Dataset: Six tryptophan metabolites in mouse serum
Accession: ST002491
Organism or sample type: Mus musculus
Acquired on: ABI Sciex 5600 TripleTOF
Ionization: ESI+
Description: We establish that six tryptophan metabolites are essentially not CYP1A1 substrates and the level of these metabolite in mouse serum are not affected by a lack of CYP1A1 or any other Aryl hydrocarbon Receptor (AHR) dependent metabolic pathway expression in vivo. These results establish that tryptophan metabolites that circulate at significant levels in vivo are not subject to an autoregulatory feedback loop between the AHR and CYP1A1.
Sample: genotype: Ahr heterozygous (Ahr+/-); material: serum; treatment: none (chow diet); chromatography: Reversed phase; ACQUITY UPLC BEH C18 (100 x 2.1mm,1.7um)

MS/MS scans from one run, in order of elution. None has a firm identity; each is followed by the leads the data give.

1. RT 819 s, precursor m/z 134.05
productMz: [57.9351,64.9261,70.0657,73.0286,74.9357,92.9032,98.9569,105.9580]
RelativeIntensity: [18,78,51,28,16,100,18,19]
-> Reads as inorganic or metal-containing ion. A better scan would help confirm this.

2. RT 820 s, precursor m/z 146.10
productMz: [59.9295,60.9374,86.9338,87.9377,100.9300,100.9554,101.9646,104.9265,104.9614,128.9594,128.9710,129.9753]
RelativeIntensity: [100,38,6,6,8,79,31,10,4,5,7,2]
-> Reads as inorganic or metal-containing ion.

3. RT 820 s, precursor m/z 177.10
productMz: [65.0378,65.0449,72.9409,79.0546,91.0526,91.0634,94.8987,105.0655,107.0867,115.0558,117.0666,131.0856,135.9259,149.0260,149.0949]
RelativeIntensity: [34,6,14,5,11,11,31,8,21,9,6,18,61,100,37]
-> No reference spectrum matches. No formula scored well. Fragments with one fitting formula: 79.0546 C6H7+.

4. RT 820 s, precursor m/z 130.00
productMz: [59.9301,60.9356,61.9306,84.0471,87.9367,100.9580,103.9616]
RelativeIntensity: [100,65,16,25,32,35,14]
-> Reads as inorganic or metal-containing ion.

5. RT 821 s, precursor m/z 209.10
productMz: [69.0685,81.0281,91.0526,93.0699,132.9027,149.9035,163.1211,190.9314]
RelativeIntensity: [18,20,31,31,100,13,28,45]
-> Reads as inorganic or metal-containing ion. A better scan would help confirm this.

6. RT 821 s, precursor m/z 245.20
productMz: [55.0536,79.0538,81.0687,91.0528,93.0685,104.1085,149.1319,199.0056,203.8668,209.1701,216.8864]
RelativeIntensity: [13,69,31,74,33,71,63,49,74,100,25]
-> Reads as inorganic or metal-containing ion. A better scan would help confirm this.

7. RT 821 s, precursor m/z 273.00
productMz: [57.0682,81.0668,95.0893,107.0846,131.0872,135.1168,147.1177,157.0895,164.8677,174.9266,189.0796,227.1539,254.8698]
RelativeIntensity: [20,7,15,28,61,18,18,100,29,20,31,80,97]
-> Reads as inorganic or metal-containing ion. A better scan would help confirm this.

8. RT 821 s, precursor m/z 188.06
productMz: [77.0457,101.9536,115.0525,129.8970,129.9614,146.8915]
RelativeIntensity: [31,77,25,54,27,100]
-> Reads as inorganic or metal-containing ion. A better scan would help confirm this.
